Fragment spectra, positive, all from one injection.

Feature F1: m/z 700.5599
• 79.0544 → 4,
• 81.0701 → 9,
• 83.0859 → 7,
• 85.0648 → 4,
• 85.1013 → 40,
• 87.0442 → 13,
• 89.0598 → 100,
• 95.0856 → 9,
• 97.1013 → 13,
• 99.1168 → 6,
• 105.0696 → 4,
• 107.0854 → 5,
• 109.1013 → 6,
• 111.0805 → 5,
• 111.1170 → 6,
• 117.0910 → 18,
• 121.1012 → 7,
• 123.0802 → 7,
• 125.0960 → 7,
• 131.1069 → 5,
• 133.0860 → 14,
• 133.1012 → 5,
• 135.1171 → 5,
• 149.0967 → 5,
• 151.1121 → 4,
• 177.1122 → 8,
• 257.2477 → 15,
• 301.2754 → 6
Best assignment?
C36H78NO11+; most likely C36H74O11 as [M+NH4]+. No structure assigned. Class: Organooxygen compounds. A better scan would help confirm this. Confidence 0.86. RT = 7.5 min.
Peak formulas, by exact mass: 79.0544 C6H7+; 81.0701 C6H9+; 83.0859 C6H11+; 85.1013 C6H13+; 87.0442 C4H7O2+; 89.0598 C4H9O2+; 95.0856 C7H11+; 97.1013 C7H13+; 99.1168 C7H15+; 107.0854 C8H11+; 109.1013 C8H13+; 111.0805 C7H11O+; 111.1170 C8H15+; 117.0910 C6H13O2+; 131.1069 C7H15O2+; 133.0860 C6H13O3+; 133.1012 C10H13+; 135.1171 C10H15+; 149.0967 C10H13O+; 151.1121 C10H15O+; 177.1122 C8H17O4+; 257.2477 C16H33O2+; 301.2754 C18H37O3+
Candidates for C36H74O11 [M+NH4]+, with the chance of each: CCCCCCCCCCCCCCCCOCCOCCOCCOCCOCCOCCOCCOCCOCCOCCO (41%); not listed (59%)

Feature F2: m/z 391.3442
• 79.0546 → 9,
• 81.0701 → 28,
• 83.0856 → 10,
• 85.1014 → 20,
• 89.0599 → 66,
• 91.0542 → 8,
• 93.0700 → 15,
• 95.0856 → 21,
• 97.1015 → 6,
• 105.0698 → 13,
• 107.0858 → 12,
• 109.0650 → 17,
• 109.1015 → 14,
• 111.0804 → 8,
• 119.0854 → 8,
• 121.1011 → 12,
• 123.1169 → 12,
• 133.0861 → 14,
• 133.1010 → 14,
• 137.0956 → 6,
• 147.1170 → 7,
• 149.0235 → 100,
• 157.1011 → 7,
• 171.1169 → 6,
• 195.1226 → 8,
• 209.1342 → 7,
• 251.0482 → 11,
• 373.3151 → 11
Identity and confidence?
Best ion formula, uncertain: C22H47O5+. A better scan would help confirm this. Confidence 0.70. RT = 7.4 min.
Peak formulas, by exact mass: 79.0546 C6H7+; 81.0701 C6H9+; 83.0856 C6H11+; 85.1014 C6H13+; 91.0542 C7H7+; 93.0700 C7H9+; 95.0856 C7H11+; 97.1015 C7H13+; 105.0698 C8H9+; 107.0858 C8H11+; 109.0650 C7H9O+; 109.1015 C8H13+; 111.0804 C7H11O+; 119.0854 C9H11+; 123.1169 C9H15+; 133.1010 C10H13+; 137.0956 C9H13O+; 147.1170 C11H15+; 195.1226 C8H19O5+ (loss of C14H28)
Candidates for C22H46O5 [M+H]+, with the chance of each: 2-[2-[2-(2-tetradecoxyethoxy)ethoxy]ethoxy]ethanol, CCCCCCCCCCCCCCOCCOCCOCCOCCO (17%); not listed (83%)

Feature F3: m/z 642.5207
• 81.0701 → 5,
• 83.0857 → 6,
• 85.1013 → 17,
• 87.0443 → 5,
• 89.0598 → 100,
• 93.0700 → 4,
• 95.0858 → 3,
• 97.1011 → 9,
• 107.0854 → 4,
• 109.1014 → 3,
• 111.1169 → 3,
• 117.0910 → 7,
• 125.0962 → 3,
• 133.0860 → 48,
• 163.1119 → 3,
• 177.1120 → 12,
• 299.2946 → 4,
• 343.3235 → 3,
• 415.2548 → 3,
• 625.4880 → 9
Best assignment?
Small ions: 133.0860 C6H13O3+, 117.0910 C6H13O2+, 97.1011 C7H13+, 89.0598 C4H9O2+, 87.0443 C4H7O2+, 85.1013 C6H13+, 83.0857 C6H11+. Formula: undetermined. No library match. RT = 7.5 min

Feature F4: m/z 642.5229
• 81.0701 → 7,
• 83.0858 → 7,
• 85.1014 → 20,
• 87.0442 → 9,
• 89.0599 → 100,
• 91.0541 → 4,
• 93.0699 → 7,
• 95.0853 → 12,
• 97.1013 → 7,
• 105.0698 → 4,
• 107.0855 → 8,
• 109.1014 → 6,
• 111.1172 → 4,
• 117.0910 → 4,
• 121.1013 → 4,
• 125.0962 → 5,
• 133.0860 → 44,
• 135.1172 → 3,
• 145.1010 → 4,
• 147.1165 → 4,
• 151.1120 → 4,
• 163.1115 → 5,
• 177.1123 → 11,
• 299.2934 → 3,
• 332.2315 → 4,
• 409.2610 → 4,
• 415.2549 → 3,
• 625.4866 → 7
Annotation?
Small ions: 133.0860 C6H13O3+, 109.1014 C8H13+, 107.0855 C8H11+, 97.1013 C7H13+, 95.0853 C7H11+, 93.0699 C7H9+, 89.0599 C4H9O2+, 87.0442 C4H7O2+, 85.1014 C6H13+, 83.0858 C6H11+, 81.0701 C6H9+. Formula: undetermined. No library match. RT = 7.5 min

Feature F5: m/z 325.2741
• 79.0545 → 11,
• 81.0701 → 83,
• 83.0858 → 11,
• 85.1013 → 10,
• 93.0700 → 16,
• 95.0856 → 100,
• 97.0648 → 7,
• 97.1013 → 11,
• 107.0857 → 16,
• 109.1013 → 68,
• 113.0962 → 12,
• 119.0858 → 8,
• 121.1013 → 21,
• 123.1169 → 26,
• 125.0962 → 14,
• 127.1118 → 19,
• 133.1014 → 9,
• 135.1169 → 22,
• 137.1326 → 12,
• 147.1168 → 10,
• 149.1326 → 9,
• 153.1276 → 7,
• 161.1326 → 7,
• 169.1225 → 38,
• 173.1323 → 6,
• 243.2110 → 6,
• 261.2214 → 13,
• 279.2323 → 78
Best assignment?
C20H37O3+; most likely C20H36O3 as [M+H]+. No structure assigned. Class: Fatty Acyls. Confidence 0.88. RT = 7.5 min.
Peak formulas, by exact mass: 79.0545 C6H7+; 81.0701 C6H9+; 83.0858 C6H11+; 85.1013 C6H13+; 93.0700 C7H9+; 95.0856 C7H11+; 97.0648 C6H9O+; 97.1013 C7H13+; 107.0857 C8H11+; 109.1013 C8H13+; 113.0962 C7H13O+; 119.0858 C9H11+; 123.1169 C9H15+; 127.1118 C8H15O+ (loss of C12H22O2); 133.1014 C10H13+ (loss of C10H24O3); 135.1169 C10H15+ (loss of C10H22O3); 137.1326 C10H17+ (loss of C10H20O3); 147.1168 C11H15+ (loss of C9H22O3); 149.1326 C11H17+ (loss of C9H20O3); 153.1276 C10H17O+ (loss of C10H20O2); 161.1326 C12H17+ (loss of C8H20O3); 169.1225 C10H17O2+ (loss of C10H20O); 173.1323 C13H17+ (loss of C7H20O3); 243.2110 C18H27+ (loss of C2H10O3); 261.2214 C18H29O+ (loss of C2H8O2); 279.2323 C18H31O2+ (loss of C2H6O)

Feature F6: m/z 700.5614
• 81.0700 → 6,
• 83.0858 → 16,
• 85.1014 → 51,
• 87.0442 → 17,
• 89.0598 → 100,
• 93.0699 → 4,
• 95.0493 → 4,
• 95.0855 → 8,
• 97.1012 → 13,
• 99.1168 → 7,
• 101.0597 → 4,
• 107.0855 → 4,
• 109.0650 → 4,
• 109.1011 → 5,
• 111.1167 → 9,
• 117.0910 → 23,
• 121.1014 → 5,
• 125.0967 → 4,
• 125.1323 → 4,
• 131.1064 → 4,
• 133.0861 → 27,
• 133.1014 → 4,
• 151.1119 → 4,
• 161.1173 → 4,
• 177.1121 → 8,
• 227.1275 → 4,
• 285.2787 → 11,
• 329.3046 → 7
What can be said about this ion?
C36H78NO11+; most likely C36H74O11 as [M+NH4]+. No structure assigned. A better scan would help confirm this. Confidence 0.71. RT = 7.6 min.
Peak formulas, by exact mass: 81.0700 C6H9+; 83.0858 C6H11+; 85.1014 C6H13+; 87.0442 C4H7O2+; 89.0598 C4H9O2+; 93.0699 C7H9+; 95.0855 C7H11+; 97.1012 C7H13+; 99.1168 C7H15+; 101.0597 C5H9O2+; 109.0650 C7H9O+; 109.1011 C8H13+; 111.1167 C8H15+; 117.0910 C6H13O2+; 133.0861 C6H13O3+; 151.1119 C10H15O+; 177.1121 C8H17O4+; 227.1275 C12H19O4+; 285.2787 C18H37O2+; 329.3046 C20H41O3+
Candidates for C36H74O11 [M+NH4]+, with the chance of each: CCCCCCCCCCCCCCCCOCCOCCOCCOCCOCCOCCOCCOCCOCCOCCO (32%); not listed (68%)

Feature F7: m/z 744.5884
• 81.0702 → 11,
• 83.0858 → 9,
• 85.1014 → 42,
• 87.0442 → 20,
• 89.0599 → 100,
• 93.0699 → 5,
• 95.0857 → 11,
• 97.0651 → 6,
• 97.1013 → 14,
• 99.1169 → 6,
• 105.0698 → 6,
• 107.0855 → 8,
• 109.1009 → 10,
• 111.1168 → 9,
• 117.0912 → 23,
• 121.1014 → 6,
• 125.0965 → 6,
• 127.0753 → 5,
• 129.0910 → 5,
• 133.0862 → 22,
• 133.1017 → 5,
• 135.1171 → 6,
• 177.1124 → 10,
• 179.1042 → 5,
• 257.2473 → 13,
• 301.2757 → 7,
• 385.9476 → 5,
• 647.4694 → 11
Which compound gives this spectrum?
Tentatively CCCCCCCCCCCCCCCCOCCOCCOCCOCCOCCOCCOCCOCCOCCOCCOCCO or a related isomer (C38H78O12, [M+NH4]+). Class: Organooxygen compounds. Confidence 0.52. RT = 7.5 min.
Peak formulas, by exact mass: 81.0702 C6H9+; 83.0858 C6H11+; 85.1014 C6H13+; 87.0442 C4H7O2+; 89.0599 C4H9O2+; 93.0699 C7H9+; 95.0857 C7H11+; 97.0651 C6H9O+; 97.1013 C7H13+; 99.1169 C7H15+; 105.0698 C8H9+; 107.0855 C8H11+; 109.1009 C8H13+; 111.1168 C8H15+; 117.0912 C6H13O2+; 127.0753 C7H11O2+; 129.0910 C7H13O2+; 133.0862 C6H13O3+; 133.1017 C10H13+; 135.1171 C10H15+; 177.1124 C8H17O4+; 257.2473 C16H33O2+

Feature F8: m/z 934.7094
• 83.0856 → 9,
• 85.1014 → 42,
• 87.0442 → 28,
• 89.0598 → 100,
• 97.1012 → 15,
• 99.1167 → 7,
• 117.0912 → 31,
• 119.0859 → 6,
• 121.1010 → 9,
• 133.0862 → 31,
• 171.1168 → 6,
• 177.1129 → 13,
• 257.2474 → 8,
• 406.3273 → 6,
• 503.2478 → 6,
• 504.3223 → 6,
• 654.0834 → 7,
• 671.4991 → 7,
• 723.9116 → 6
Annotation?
C47H100NO16+; most likely C47H96O16 as [M+NH4]+. No structure assigned. A better scan would help confirm this. Confidence 0.75. RT = 7.5 min.
Peak formulas, by exact mass: 83.0856 C6H11+; 85.1014 C6H13+; 87.0442 C4H7O2+; 89.0598 C4H9O2+; 97.1012 C7H13+; 99.1167 C7H15+; 117.0912 C6H13O2+; 119.0859 C9H11+; 133.0862 C6H13O3+; 171.1168 C13H15+; 177.1129 C8H17O4+; 257.2474 C16H33O2+; 503.2478 C24H39O11+

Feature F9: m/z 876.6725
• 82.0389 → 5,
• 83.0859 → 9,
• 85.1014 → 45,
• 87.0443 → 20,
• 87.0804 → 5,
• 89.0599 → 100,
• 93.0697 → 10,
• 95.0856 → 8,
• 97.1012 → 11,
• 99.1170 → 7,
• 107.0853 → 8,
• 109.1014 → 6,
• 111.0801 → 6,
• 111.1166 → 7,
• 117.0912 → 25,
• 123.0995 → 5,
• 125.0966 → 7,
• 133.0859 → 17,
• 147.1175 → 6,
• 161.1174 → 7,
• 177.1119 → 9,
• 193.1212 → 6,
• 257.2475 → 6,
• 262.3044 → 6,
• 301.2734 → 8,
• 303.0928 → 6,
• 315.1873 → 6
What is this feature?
Small ions: 161.1174 C8H17O3+, 147.1175 C11H15+, 117.0912 C6H13O2+, 111.1166 C8H15+, 109.1014 C8H13+, 107.0853 C8H11+, 99.1170 C7H15+, 97.1012 C7H13+, 95.0856 C7H11+, 93.0697 C7H9+, 89.0599 C4H9O2+, 87.0804 C5H11O+, 87.0443 C4H7O2+, 85.1014 C6H13+, 83.0859 C6H11+. Formula: undetermined. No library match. RT = 7.3 min

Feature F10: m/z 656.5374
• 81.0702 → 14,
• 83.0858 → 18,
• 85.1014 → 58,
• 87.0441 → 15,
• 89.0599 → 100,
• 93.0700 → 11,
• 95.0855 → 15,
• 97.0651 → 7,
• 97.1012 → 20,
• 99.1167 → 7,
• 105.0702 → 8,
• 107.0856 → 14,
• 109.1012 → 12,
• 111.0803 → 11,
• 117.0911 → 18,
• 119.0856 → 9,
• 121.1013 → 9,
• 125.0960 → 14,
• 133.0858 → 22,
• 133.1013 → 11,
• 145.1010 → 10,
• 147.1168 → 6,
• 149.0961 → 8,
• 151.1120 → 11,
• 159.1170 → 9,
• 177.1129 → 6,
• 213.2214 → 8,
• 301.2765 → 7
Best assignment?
Small ions: 159.1170 C12H15+, 151.1120 C10H15O+, 149.0961 C10H13O+, 147.1168 C11H15+, 145.1010 C11H13+, 133.1013 C10H13+, 119.0856 C9H11+, 117.0911 C6H13O2+, 109.1012 C8H13+, 107.0856 C8H11+, 105.0702 C8H9+, 99.1167 C7H15+, 97.1012 C7H13+, 97.0651 C6H9O+, 95.0855 C7H11+, 93.0700 C7H9+, 89.0599 C4H9O2+, 87.0441 C4H7O2+, 85.1014 C6H13+, 83.0858 C6H11+, 81.0702 C6H9+. Formula: undetermined. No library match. RT = 7.6 min

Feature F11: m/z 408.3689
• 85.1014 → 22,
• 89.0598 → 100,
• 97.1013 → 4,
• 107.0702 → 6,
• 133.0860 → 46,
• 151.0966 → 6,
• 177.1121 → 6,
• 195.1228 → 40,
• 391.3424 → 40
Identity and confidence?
Tentatively 2-[2-[2-(2-tetradecoxyethoxy)ethoxy]ethoxy]ethanol, CCCCCCCCCCCCCCOCCOCCOCCOCCO or a related isomer (C22H46O5, [M+NH4]+). Class: Organooxygen compounds. Confidence 0.69. RT = 7.3 min.
Peak formulas, by exact mass: 85.1014 C6H13+; 97.1013 C7H13+; 107.0702 C4H11O3+; 151.0966 C6H15O4+; 195.1228 C8H19O5+; 391.3424 C22H47O5+ (loss of NH3)
Candidates for C22H46O5 [M+NH4]+, with the chance of each: 2-[2-[2-(2-tetradecoxyethoxy)ethoxy]ethoxy]ethanol, CCCCCCCCCCCCCCOCCOCCOCCOCCO (69%); not listed (31%)

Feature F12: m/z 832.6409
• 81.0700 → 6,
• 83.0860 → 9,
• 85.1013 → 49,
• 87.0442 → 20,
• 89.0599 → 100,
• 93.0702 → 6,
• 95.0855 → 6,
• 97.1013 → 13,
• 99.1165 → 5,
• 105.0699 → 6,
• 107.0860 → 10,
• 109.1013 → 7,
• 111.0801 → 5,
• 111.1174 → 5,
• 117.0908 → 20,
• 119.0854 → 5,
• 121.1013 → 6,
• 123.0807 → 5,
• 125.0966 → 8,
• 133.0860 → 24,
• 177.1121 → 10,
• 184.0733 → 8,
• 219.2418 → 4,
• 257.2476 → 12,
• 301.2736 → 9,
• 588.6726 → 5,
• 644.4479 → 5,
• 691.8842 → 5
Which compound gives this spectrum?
Tentatively CCCCCCCCCCCCCCCCOCCOCCOCCOCCOCCOCCOCCOCCOCCOCCOCCOCCOCCO or a related isomer (C42H86O14, [M+NH4]+). Class: Organooxygen compounds. Confidence 0.51. RT = 7.4 min.
Peak formulas, by exact mass: 81.0700 C6H9+; 83.0860 C6H11+; 85.1013 C6H13+; 87.0442 C4H7O2+; 89.0599 C4H9O2+; 93.0702 C7H9+; 95.0855 C7H11+; 97.1013 C7H13+; 99.1165 C7H15+; 105.0699 C8H9+; 107.0860 C8H11+; 109.1013 C8H13+; 111.0801 C7H11O+; 111.1174 C8H15+; 117.0908 C6H13O2+; 119.0854 C9H11+; 133.0860 C6H13O3+; 177.1121 C8H17O4+; 257.2476 C16H33O2+; 301.2736 C18H37O3+

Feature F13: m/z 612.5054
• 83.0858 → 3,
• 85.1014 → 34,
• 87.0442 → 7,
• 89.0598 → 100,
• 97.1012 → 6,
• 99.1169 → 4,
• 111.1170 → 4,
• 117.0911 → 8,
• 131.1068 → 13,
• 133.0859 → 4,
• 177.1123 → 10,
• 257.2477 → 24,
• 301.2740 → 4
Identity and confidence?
Tentatively CCCCCCCCCCCCCCCCOCCOCCOCCOCCOCCOCCOCCOCCO or a related isomer (C32H66O9, [M+NH4]+). Class: Organooxygen compounds. Confidence 0.52. RT = 7.6 min.
Peak formulas, by exact mass: 85.1014 C6H13+; 87.0442 C4H7O2+; 97.1012 C7H13+; 99.1169 C7H15+; 117.0911 C6H13O2+; 131.1068 C7H15O2+; 257.2477 C16H33O2+; 301.2740 C18H37O3+

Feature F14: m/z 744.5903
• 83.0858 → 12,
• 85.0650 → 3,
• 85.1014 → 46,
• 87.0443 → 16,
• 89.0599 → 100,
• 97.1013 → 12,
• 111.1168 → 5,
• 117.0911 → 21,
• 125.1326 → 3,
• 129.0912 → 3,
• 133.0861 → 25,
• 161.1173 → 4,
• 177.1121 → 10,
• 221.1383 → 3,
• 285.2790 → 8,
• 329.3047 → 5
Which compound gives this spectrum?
Small ions: 133.0861 C6H13O3+, 117.0911 C6H13O2+, 111.1168 C8H15+, 97.1013 C7H13+, 89.0599 C4H9O2+, 87.0443 C4H7O2+, 85.1014 C6H13+, 83.0858 C6H11+. Formula: undetermined. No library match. RT = 7.6 min

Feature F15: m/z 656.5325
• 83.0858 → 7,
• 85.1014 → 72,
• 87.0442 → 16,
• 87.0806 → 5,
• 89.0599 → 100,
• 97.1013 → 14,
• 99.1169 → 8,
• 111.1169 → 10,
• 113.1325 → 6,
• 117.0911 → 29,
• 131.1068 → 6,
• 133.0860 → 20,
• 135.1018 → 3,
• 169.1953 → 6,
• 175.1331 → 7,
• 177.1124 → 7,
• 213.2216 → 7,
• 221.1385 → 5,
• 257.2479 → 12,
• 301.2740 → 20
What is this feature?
Tentatively CCCCCCCCCCCCCCCCOCCOCCOCCOCCOCCOCCOCCOCCOCCO or a related isomer (C34H70O10, [M+NH4]+). Class: Organooxygen compounds. Confidence 0.52. RT = 7.5 min.
Peak formulas, by exact mass: 83.0858 C6H11+; 85.1014 C6H13+; 87.0442 C4H7O2+; 87.0806 C5H11O+; 97.1013 C7H13+; 99.1169 C7H15+; 111.1169 C8H15+; 113.1325 C8H17+; 117.0911 C6H13O2+; 131.1068 C7H15O2+; 169.1953 C12H25+; 175.1331 C9H19O3+; 213.2216 C14H29O+; 257.2479 C16H33O2+; 301.2740 C18H37O3+

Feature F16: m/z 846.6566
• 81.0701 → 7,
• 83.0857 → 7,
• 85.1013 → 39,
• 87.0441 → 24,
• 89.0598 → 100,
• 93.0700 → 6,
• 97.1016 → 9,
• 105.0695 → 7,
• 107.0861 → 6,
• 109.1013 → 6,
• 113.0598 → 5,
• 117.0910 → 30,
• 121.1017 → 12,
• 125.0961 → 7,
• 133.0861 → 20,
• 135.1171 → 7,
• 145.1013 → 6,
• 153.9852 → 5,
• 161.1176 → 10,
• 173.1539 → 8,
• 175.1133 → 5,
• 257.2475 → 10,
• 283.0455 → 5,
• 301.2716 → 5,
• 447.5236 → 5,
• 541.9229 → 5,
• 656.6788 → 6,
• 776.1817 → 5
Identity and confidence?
C43H92NO14+; most likely C43H88O14 as [M+NH4]+. No structure assigned. Class: Organooxygen compounds. A better scan would help confirm this. Confidence 0.79. RT = 7.6 min.
Peak formulas, by exact mass: 81.0701 C6H9+; 83.0857 C6H11+; 85.1013 C6H13+; 87.0441 C4H7O2+; 89.0598 C4H9O2+; 93.0700 C7H9+; 97.1016 C7H13+; 105.0695 C8H9+; 107.0861 C8H11+; 109.1013 C8H13+; 113.0598 C6H9O2+; 117.0910 C6H13O2+; 133.0861 C6H13O3+; 135.1171 C10H15+; 145.1013 C11H13+; 161.1176 C8H17O3+; 173.1539 C10H21O2+; 257.2475 C16H33O2+

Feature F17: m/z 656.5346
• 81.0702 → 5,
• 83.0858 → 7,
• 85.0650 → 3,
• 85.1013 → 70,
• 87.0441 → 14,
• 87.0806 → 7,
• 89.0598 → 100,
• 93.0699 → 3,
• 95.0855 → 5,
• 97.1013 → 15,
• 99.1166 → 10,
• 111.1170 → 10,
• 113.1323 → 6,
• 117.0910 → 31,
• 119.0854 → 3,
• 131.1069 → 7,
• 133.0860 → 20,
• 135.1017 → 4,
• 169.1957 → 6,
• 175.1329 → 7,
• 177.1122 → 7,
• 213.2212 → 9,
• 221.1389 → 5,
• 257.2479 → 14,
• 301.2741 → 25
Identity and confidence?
Tentatively CCCCCCCCCCCCCCCCOCCOCCOCCOCCOCCOCCOCCOCCOCCO or a related isomer (C34H70O10, [M+NH4]+). Class: Organooxygen compounds. Confidence 0.52. RT = 7.6 min.
Peak formulas, by exact mass: 81.0702 C6H9+; 83.0858 C6H11+; 85.1013 C6H13+; 87.0441 C4H7O2+; 87.0806 C5H11O+; 95.0855 C7H11+; 97.1013 C7H13+; 99.1166 C7H15+; 111.1170 C8H15+; 113.1323 C8H17+; 117.0910 C6H13O2+; 131.1069 C7H15O2+; 169.1957 C12H25+; 175.1329 C9H19O3+; 213.2212 C14H29O+; 257.2479 C16H33O2+; 301.2741 C18H37O3+

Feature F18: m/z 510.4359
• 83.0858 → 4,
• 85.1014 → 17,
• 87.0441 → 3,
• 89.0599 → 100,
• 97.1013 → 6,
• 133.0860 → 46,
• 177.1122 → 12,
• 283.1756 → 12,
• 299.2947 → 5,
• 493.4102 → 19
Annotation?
Tentatively CCCCCCCCCCCCCCCOCCOCCOCCOCCOCCOCCO or a related isomer (C27H56O7, [M+NH4]+). Class: Organooxygen compounds. Confidence 0.50. RT = 7.6 min.
Peak formulas, by exact mass: 83.0858 C6H11+; 85.1014 C6H13+; 97.1013 C7H13+; 283.1756 C12H27O7+; 493.4102 C27H57O7+ (loss of NH3)
Candidates for C27H56O7 [M+NH4]+, with the chance of each: CCCCCCCCCCCCCCCOCCOCCOCCOCCOCCOCCO (50%); not listed (50%)

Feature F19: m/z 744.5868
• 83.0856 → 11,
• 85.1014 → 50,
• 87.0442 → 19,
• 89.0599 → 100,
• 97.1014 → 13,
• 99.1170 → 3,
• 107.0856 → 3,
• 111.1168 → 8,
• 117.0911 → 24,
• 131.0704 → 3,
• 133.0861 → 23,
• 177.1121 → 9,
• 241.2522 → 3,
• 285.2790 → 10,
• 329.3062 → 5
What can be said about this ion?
Tentatively CCCCCCCCCCCCCCCCOCCOCCOCCOCCOCCOCCOCCOCCOCCOCCOCCO or a related isomer (C38H78O12, [M+NH4]+). Class: Organooxygen compounds. Confidence 0.52. RT = 7.6 min.
Peak formulas, by exact mass: 83.0856 C6H11+; 85.1014 C6H13+; 87.0442 C4H7O2+; 89.0599 C4H9O2+; 97.1014 C7H13+; 111.1168 C8H15+; 117.0911 C6H13O2+; 133.0861 C6H13O3+; 177.1121 C8H17O4+; 285.2790 C18H37O2+; 329.3062 C20H41O3+

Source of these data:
Organism listed for the study: Homo sapiens
Mass spectrometer: Q Exactive
Preparation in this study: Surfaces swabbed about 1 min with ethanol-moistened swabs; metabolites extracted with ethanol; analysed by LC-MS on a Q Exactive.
Material: surface swab
Setting: house
Extract: ethanol
Dataset: Homechem LCMS data
